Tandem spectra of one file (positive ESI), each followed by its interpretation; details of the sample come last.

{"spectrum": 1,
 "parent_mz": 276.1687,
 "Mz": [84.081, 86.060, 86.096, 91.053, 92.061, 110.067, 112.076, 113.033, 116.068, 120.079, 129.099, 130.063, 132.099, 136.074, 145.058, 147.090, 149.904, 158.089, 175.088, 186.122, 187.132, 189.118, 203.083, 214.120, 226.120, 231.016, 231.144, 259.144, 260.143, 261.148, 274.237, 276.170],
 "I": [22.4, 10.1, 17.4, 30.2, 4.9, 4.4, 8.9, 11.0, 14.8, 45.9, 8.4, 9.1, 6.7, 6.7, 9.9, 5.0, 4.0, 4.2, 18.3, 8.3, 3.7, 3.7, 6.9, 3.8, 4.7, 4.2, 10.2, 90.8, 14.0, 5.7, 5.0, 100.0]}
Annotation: Ion C15H22N3O2+, likely [M+H]+ of C15H21N3O2; structure open. A better scan would help confirm this. Confidence 0.75. tR 0.6 min.

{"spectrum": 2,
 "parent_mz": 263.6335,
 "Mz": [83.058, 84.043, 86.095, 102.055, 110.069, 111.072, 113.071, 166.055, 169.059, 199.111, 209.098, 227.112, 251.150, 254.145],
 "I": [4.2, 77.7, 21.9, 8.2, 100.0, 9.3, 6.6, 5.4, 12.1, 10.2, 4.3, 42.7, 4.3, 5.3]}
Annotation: No confident formula. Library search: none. tR 0.7 min.

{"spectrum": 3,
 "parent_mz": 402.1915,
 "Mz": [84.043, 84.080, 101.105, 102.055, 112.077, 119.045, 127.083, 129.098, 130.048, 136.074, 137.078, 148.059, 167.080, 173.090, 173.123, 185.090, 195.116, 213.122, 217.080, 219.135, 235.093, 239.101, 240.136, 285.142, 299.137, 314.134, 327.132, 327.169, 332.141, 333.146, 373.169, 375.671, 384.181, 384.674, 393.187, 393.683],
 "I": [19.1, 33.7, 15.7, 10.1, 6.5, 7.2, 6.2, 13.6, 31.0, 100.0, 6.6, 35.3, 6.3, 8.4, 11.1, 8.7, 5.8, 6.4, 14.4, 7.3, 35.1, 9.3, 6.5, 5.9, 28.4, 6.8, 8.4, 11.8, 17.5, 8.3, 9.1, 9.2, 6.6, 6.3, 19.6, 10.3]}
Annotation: Small ions: 112.077 C6H10NO+, 102.055 C4H8NO2+, 84.080 C5H10N+. Often a marker: 84.080 (lysine or pipecolate immonium); isomers are possible. No confident formula. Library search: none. tR 0.7 min.

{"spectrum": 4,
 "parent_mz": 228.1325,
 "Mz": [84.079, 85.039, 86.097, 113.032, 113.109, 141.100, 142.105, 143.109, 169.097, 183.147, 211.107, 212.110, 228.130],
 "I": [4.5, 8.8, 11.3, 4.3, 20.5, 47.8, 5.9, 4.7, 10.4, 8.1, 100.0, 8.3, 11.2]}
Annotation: Losses from the precursor: NH3 to 211.107. Ion C10H18N3O3+, likely [M+H]+ of C10H17N3O3; structure open. A better scan would help confirm this. Confidence 0.86. tR 0.7 min.
Chance of each structure for C10H17N3O3 [M+H]+: CC(C)CC1NC(=O)C(CC(N)=O)NC1=O: 25%; Cordycedipeptide A, CCC(C)C1NC(=O)C(CC(N)=O)NC1=O: 10%; none of these: 65%

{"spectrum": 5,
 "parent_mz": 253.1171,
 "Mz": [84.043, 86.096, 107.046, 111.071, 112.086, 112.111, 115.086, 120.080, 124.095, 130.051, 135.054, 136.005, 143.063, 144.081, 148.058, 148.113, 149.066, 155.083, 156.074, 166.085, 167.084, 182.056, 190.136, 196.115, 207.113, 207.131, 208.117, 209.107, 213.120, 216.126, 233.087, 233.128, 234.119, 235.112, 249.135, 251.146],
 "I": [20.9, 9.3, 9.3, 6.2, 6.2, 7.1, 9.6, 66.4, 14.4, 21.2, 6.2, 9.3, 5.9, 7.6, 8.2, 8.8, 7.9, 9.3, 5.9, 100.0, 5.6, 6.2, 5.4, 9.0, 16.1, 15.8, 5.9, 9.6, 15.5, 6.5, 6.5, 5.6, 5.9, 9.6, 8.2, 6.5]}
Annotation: Peaks explained: 166.085 C9H12NO2+, 130.051 C5H8NO3+, 84.043 C4H6NO+. Ion C12H17N2O4+, likely [M+H]+ of C12H16N2O4; structure open. Confidence 0.82. tR 0.7 min.
Chance of each structure for C12H16N2O4 [M+H]+: Ser-phe, NC(CO)C(=O)NC(Cc1ccccc1)C(=O)O: 18%; H-Phe-Ser-OH, NC(Cc1ccccc1)C(=O)NC(CO)C(=O)O: 3%; none of these: 79%

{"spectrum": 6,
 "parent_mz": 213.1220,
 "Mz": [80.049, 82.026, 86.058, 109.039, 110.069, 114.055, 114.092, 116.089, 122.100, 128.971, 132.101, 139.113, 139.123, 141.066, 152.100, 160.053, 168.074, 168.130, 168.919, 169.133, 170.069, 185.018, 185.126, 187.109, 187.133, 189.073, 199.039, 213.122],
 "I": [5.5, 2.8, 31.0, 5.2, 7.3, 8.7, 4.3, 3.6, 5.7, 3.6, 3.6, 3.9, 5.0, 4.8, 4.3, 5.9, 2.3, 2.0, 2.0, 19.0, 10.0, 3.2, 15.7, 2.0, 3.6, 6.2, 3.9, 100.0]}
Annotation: Losses from the precursor: CO to 185.126, CO2 to 169.133. Composition C10H17N2O3+; not identified further. A better scan would help confirm this. tR 0.8 min.

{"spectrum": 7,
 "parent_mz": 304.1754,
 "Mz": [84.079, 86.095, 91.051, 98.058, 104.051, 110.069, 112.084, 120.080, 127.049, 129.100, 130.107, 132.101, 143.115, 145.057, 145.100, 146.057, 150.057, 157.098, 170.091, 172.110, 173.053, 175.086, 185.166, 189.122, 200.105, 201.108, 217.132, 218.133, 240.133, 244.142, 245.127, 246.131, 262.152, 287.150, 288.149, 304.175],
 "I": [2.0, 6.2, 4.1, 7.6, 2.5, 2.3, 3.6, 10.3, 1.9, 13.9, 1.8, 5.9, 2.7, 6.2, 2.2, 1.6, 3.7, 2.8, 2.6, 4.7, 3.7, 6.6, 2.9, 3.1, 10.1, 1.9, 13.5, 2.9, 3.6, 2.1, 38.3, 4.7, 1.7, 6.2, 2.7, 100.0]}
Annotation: [M+H]+ of C15H21N5O2; a weak lead is N=C(N)NCCCC1NC(=O)C(Cc2ccccc2)NC1=O or something close to it. Confidence 0.55. tR 0.8 min.
Chance of each structure for C15H21N5O2 [M+H]+: N=C(N)NCCCC1NC(=O)C(Cc2ccccc2)NC1=O: 55%; none of these: 45%

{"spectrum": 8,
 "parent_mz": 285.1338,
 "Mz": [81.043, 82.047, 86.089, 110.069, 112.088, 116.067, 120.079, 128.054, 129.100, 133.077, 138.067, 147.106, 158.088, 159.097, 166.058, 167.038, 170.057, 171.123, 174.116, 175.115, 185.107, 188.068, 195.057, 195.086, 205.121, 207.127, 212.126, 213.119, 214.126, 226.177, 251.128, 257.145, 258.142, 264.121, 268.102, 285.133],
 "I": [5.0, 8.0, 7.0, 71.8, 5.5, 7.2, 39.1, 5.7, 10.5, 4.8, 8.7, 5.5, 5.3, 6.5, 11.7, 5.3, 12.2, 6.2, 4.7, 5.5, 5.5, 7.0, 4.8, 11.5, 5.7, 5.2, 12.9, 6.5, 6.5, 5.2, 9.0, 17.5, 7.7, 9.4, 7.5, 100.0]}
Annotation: Tentative composition C15H17N4O2+. A better scan would help confirm this. Much of the strong signal is not assigned to this ion. tR 0.8 min.

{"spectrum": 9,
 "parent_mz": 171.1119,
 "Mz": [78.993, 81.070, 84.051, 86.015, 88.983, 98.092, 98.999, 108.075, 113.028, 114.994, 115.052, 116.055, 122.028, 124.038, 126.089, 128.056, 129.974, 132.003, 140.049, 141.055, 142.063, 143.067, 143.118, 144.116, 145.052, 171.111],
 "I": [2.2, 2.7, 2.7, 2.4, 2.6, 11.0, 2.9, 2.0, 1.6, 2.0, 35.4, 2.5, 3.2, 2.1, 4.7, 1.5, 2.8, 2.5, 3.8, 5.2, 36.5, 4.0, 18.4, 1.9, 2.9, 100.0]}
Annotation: Losses from the precursor: CO to 143.118. Composition C8H15N2O2+; not identified further. A better scan would help confirm this. tR 0.8 min.

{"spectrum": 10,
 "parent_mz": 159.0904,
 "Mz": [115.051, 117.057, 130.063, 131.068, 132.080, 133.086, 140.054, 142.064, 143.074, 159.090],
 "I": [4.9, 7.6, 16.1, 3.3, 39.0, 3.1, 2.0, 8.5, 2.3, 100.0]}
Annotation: Losses from the precursor: NH3 to 142.064, HCN to 132.080. Tentative composition C10H11N2+. A better scan would help confirm this. Confidence 0.71. tR 0.8 min.
Chance of each structure for C10H10N2 [M+H]+: 1,2,3,4-tetrahydropyrrolo[2,3-b]indole, c1ccc2c3c([nH]c2c1)NCC3: 12%; none of these: 88%

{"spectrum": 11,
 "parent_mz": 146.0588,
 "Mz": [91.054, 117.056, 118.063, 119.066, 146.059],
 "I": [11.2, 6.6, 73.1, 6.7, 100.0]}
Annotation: Losses from the precursor: CO to 118.063. Tentative composition C9H8NO+. A better scan would help confirm this. tR 0.8 min.

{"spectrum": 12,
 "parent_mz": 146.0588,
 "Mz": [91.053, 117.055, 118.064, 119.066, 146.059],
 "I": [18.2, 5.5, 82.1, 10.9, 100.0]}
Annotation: Losses from the precursor: CO to 118.064. Tentative composition C9H8NO+. A better scan would help confirm this. Confidence 0.80. tR 0.9 min.

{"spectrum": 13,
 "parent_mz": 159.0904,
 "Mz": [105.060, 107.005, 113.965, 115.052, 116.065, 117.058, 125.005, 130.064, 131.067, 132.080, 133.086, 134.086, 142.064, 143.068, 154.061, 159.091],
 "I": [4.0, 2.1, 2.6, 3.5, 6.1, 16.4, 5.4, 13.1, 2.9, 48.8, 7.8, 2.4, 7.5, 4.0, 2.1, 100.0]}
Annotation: Losses from the precursor: NH3 to 142.064, HCN to 132.080. Tentative composition C10H11N2+. A better scan would help confirm this. Confidence 0.81. tR 0.9 min.
Chance of each structure for C10H10N2 [M+H]+: 1,2,3,4-tetrahydropyrrolo[2,3-b]indole, c1ccc2c3c([nH]c2c1)NCC3: 25%; 2-(1H-indol-3-yl)ethanimine, N=CCc1c[nH]c2ccccc12: 4%; none of these: 71%

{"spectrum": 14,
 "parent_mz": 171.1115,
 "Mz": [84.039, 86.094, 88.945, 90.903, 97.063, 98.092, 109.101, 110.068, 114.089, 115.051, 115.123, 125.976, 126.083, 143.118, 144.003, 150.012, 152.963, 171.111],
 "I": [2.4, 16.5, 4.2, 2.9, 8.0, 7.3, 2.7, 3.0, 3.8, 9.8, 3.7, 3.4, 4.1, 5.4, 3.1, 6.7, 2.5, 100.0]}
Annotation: Composition C8H15N2O2+; not identified further. A better scan would help confirm this. tR 0.9 min.

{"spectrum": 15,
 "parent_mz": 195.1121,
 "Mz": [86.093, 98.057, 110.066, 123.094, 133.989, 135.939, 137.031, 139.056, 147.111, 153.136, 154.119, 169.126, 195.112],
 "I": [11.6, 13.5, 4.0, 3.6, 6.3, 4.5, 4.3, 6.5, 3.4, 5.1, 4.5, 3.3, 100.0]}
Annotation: Composition C10H15N2O2+; not identified further. A better scan would help confirm this. tR 0.9 min.

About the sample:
Source given for the study: Homo sapiens
Mass spectrometer: maXis
Run details: extract: SPE, 100% methanol elution; setting: anaerobic; strain: Megasphaera micronuciformis DNF00954; medium: brain heart infusion broth; material: culture supernatant; method: C18 reverse phase, positive ESI, maXis Impact HD
Title: HMP cultures full set
MassIVE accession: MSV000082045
